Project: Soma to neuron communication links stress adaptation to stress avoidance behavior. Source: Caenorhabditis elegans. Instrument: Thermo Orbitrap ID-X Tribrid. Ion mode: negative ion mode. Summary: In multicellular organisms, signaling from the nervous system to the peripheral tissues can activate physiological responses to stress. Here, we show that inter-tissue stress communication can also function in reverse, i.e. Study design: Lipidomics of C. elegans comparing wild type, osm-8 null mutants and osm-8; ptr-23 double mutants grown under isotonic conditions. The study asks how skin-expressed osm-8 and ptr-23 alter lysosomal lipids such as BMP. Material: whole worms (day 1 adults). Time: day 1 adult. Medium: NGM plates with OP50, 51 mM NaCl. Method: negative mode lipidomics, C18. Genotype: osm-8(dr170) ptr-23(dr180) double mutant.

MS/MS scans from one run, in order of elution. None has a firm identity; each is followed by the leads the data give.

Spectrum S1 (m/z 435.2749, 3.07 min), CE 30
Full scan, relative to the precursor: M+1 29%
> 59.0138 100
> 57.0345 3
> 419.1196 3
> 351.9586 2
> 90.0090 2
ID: Ion formula C25H39O6-; adduct and structure open. This scan alone may not settle the call.
Assigned peaks: 59.0138 = C2H3O2-

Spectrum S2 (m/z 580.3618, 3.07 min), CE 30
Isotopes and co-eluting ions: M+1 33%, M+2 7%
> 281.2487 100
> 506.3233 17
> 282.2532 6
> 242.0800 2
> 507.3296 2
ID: A weak lead: LPC 18:1, C26H52NO7P, [M+CH3COO]-.
Assigned peaks: 281.2487 = C18H33O2-

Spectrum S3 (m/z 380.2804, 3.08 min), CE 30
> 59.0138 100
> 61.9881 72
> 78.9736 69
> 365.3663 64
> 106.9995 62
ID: Best ion formula, uncertain: C22H38NO4-. Some main peaks are unassigned, so the spectrum may be mixed. The spectrum may be mixed.
